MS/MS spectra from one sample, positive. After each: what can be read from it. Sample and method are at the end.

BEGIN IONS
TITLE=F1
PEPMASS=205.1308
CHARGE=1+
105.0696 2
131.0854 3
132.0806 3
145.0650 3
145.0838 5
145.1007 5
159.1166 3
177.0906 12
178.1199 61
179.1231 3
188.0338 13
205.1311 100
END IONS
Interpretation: Ion formula probably C10H18N2NaO+. A better scan would help confirm this. Confidence 0.81. Eluted at 3.6 min.
Fragment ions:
105.0696: C8H9+
131.0854: C10H11+ loss of H7N2NaO
132.0806: C9H10N+ loss of CH8NNaO
178.1199: C9H17NNaO+ loss of HCN
205.1311: precursor

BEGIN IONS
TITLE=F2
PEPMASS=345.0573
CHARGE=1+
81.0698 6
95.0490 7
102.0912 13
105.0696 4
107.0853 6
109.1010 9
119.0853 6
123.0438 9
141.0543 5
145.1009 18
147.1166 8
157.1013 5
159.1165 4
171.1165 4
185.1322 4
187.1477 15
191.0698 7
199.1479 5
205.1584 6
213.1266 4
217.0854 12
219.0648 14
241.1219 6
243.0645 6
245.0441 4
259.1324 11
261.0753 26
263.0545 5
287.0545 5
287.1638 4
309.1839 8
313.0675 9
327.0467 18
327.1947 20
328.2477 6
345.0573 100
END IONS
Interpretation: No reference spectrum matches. No confident formula. Losses from the precursor: H2O to 327.0467. Fragments with one fitting formula: 141.0543 C7H9O3+, 123.0438 C7H7O2+, 119.0853 C9H11+, 109.1010 C8H13+, 107.0853 C8H11+, 105.0696 C8H9+, 102.0912 C5H12NO+, 95.0490 C6H7O+, 81.0698 C6H9+. Eluted at 3.6 min.

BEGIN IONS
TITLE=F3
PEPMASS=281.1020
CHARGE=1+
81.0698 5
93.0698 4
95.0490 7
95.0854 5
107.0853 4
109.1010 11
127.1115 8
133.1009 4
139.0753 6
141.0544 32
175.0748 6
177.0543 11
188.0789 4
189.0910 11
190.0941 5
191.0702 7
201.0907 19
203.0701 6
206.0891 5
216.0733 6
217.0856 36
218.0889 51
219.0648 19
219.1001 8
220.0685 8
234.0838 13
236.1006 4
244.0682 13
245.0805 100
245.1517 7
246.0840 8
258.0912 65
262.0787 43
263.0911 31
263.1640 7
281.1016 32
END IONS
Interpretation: Ion formula probably C14H17O6+. Confidence 0.72. Eluted at 3.6 min.
Fragment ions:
81.0698: C6H9+
93.0698: C7H9+
95.0490: C6H7O+
95.0854: C7H11+
107.0853: C8H11+
109.1010: C8H13+
133.1009: C10H13+
139.0753: C8H11O2+
141.0544: C7H9O3+
175.0748: C11H11O2+
177.0543: C10H9O3+
189.0910: C12H13O2+ loss of C2H4O4
191.0702: C11H11O3+ loss of C3H6O3
201.0907: C13H13O2+ loss of CH4O4
203.0701: C12H11O3+ loss of C2H6O3
217.0856: C13H13O3+ loss of CH2O2 + H2O
219.0648: C12H11O4+ loss of C2H6O2
245.0805: C14H13O4+ loss of 2 H2O
263.0911: C14H15O5+ loss of H2O
281.1016: precursor

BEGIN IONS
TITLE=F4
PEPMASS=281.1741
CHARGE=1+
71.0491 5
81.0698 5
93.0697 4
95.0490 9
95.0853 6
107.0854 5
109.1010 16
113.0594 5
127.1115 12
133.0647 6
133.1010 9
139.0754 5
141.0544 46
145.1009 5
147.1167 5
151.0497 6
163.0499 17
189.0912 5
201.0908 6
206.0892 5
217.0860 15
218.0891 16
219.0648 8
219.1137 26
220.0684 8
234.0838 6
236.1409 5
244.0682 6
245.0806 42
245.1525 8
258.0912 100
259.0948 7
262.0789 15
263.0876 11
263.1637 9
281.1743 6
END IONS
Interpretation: Ion C16H25O4+, likely [M+H]+ of C16H24O4; structure open. Some main peaks are unassigned, so the spectrum may be mixed. Eluted at 3.6 min.

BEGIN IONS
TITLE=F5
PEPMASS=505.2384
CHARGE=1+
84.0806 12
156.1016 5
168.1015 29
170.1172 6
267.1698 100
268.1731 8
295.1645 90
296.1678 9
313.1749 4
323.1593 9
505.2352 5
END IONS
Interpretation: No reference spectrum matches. Ranked ion formulas (unconfirmed): C23H41N2O6S2+ 0.78. Top candidate: [M+H]+ of C23H40N2O6S2. Assuming C23H41N2O6S2+: assigned ions: 295.1645 C15H23N2O4+, 267.1698 C14H23N2O3+, 170.1172 C9H16NO2+, 168.1015 C9H14NO2+, 156.1016 C8H14NO2+, 84.0806 C5H10N+. Eluted at 3.7 min.

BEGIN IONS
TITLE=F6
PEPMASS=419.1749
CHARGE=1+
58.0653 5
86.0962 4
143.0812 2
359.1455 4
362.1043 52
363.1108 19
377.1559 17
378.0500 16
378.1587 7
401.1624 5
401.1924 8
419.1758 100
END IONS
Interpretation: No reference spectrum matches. No confident formula. Fragments with one fitting formula: 86.0962 C5H12N+, 58.0653 C3H8N+. Eluted at 3.7 min.

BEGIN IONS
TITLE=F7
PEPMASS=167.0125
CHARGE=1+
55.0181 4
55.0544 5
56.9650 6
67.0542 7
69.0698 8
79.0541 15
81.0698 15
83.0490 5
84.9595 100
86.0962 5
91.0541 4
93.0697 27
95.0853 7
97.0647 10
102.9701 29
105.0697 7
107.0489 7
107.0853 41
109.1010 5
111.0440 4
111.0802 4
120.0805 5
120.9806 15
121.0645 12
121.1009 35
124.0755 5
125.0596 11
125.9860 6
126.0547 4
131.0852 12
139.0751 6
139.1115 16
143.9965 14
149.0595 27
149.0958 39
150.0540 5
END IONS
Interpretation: Reads as inorganic or metal-containing ion. A better scan would help confirm this. Confidence 0.78. Eluted at 3.7 min.

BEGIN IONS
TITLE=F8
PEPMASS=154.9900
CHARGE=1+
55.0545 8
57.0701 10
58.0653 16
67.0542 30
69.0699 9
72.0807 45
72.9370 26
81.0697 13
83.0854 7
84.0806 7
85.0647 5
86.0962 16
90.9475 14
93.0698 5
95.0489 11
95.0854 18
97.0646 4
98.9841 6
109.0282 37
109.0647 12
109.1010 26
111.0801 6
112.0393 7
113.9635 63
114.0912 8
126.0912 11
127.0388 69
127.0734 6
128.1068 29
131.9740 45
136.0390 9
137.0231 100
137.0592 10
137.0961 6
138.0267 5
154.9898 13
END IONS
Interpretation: Reads as iron adduct ion (FeC4H7N2O+). Confidence 0.93. Eluted at 3.7 min.

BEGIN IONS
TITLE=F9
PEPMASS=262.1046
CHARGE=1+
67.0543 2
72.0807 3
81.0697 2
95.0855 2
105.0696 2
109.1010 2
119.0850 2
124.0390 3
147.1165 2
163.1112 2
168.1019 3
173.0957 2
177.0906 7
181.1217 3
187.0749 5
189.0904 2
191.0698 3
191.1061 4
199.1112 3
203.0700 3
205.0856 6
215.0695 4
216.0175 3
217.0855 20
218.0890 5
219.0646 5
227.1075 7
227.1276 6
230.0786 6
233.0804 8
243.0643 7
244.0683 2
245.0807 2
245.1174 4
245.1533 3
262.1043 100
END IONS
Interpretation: Ion formula probably C12H17NNaO4+. A better scan would help confirm this. Eluted at 3.7 min.

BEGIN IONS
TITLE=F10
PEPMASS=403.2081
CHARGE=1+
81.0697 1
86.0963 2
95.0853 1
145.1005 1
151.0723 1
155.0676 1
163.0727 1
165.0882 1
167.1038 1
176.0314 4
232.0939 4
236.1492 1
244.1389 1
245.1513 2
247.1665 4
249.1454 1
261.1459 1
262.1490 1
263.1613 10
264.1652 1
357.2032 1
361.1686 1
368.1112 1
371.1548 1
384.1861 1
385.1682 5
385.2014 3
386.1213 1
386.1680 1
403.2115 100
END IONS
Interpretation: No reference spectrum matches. No confident formula. Fragments with one fitting formula: 145.1005 C11H13+, 95.0853 C7H11+, 86.0963 C5H12N+, 81.0697 C6H9+. Eluted at 3.7 min.

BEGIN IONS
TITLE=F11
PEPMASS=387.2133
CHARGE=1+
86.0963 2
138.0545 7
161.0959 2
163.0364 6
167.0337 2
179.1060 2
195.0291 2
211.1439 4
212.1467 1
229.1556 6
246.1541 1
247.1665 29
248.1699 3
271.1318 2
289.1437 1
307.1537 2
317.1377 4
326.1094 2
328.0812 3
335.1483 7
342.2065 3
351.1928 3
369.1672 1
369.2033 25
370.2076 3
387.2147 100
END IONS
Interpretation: Ion C21H32NaO5+, likely [M+Na]+ of C21H32O5; structure open. Confidence 0.80. Eluted at 3.8 min.
Fragment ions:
161.0959: C11H13O+
163.0364: C7H8NaO3+
167.0337: C8H7O4+
179.1060: C11H15O2+
195.0291: C9H7O5+
229.1556: C14H22NaO+
247.1665: C14H24NaO2+
289.1437: C17H21O4+ loss of C4H11NaO
307.1537: C17H23O5+ loss of C4H9Na
369.2033: C21H30NaO4+ loss of H2O
387.2147: precursor
Structure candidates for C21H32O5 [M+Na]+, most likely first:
0.07 BCA 2, CC(=CCCC(C)C1=CCC(C)(O)C1CC1=C(O)C(O)CCC1=O)CO
0.07 Talarolutin B, CC1CC(=O)C2=C(O1)OC1(C)CCC3C(C)(C)C(O)CC(O)C3(C)C1C2
0.04 Tricycloalternarene 6a, CC(CCC(O)C(C)(C)O)C1=CCC2(C)OC3=C(CC12)C(=O)CCC3O
0.82 other

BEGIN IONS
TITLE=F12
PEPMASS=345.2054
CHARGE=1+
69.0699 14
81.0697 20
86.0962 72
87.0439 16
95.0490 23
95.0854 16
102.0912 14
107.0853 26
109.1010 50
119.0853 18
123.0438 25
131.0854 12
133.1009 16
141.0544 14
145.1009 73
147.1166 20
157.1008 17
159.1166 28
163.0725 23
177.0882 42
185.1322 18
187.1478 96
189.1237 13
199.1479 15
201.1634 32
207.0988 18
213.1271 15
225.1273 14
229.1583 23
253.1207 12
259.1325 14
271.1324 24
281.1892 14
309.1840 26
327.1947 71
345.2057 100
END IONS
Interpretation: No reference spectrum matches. No confident formula. Losses from the precursor: H2O to 327.1947, 2 H2O to 309.1840, CH2O2 + H2O to 281.1892, C6H10O4 to 199.1479. Fragments with one fitting formula: 159.1166 C12H15+, 157.1008 C12H13+, 147.1166 C11H15+, 145.1009 C11H13+, 141.0544 C7H9O3+, 133.1009 C10H13+, 131.0854 C10H11+, 123.0438 C7H7O2+, 119.0853 C9H11+, 109.1010 C8H13+, 107.0853 C8H11+, 102.0912 C5H12NO+, 95.0854 C7H11+, 95.0490 C6H7O+, 87.0439 C4H7O2+, 86.0962 C5H12N+, 81.0697 C6H9+, 69.0699 C5H9+. Eluted at 3.8 min.

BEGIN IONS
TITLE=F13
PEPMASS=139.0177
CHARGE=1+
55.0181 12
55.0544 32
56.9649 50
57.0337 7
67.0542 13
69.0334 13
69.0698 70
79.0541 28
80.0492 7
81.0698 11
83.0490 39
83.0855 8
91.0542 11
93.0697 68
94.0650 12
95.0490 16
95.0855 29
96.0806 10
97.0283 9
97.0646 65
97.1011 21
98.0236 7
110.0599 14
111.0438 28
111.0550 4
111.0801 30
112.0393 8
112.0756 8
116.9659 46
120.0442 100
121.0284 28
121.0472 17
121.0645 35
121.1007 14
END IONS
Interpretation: Reads as calcium adduct ion (CaC4H7N2O+). A better scan would help confirm this. Confidence 0.77. Eluted at 3.8 min.

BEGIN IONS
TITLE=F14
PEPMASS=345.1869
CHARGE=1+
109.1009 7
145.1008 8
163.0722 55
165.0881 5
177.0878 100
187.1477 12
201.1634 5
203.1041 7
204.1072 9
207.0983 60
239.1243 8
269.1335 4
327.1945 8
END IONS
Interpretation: Ion formula probably C15H30NaO7+. This ion alone may not settle the call. Confidence 0.74. Eluted at 3.8 min.
Fragment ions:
109.1009: C8H13+
145.1008: C11H13+
165.0881: C8H14NaO2+
187.1477: C14H19+
239.1243: C11H20NaO4+

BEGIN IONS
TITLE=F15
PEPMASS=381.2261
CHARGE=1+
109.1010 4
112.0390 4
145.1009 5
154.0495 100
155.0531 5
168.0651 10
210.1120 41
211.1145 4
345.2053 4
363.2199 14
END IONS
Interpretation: Ion formula C21H33O6+; adduct and structure open. A better scan would help confirm this. Some main peaks are unassigned, so the spectrum may be mixed. Eluted at 3.9 min.

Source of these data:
Species: Alternaria
Acquired on: Q Exactive
Study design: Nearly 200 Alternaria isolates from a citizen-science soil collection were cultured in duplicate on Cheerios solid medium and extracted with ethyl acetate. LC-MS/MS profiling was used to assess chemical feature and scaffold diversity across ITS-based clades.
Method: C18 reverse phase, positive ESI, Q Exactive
Material: fungal culture extract
Time: 3 weeks
Extract: ethyl acetate
Project: Chemical and Genetic Fungal Diversity
Tags: LCMS, ALTERNARIA
Accession: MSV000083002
